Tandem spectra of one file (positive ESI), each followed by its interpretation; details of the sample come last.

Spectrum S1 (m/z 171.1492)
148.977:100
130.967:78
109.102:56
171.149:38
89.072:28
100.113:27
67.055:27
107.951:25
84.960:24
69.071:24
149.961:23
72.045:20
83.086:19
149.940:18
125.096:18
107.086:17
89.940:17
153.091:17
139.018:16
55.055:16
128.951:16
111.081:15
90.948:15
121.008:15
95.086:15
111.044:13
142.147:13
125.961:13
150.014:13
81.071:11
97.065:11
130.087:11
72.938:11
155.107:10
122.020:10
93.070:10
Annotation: Tentative composition C9H19N2O+. Much of the strong signal is not assigned to this ion. Retention time: 0.9 min.

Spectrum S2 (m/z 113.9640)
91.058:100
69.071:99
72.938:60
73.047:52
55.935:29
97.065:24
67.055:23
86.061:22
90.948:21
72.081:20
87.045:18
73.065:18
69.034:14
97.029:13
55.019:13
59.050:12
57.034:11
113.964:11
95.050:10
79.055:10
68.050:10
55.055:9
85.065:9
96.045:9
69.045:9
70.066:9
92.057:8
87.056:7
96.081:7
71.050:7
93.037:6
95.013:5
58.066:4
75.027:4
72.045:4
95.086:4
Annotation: Probably not a sample metabolite as such: iron adduct ion, FeC2H4NO+. This scan alone may not settle the call. (p = 0.95). Retention time: 0.9 min.

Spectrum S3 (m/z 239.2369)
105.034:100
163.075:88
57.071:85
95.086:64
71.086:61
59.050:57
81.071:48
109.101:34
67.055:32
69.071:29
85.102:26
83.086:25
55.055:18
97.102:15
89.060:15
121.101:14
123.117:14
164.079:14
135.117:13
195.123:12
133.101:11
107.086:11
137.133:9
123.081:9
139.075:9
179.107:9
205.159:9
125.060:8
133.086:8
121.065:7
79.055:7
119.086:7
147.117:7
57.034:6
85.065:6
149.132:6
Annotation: Composition C16H31O+; not identified further. Class: Fatty Acyls. (p = 1.00). Retention time: 0.9 min.
Peak formulas, by exact mass: 55.055: C4H7+ loss of C12H24O | 57.034: C3H5O+ loss of C13H26 | 57.071: C4H9+ loss of C12H22O | 59.050: C3H7O+ loss of C13H24 | 67.055: C5H7+ loss of C11H24O | 69.071: C5H9+ loss of C11H22O | 71.086: C5H11+ loss of C11H20O | 79.055: C6H7+ loss of C10H24O | 81.071: C6H9+ loss of C10H22O | 83.086: C6H11+ loss of C10H20O | 85.065: C5H9O+ loss of C11H22 | 85.102: C6H13+ loss of C10H18O | 95.086: C7H11+ loss of C9H20O | 97.102: C7H13+ loss of C9H18O | 107.086: C8H11+ loss of C8H20O | 109.101: C8H13+ loss of C8H18O | 123.117: C9H15+ loss of C7H16O | 137.133: C10H17+ loss of C6H14O

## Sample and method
MS platform: Q Exactive
Study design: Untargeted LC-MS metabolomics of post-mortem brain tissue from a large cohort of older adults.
Run type: blank
Title: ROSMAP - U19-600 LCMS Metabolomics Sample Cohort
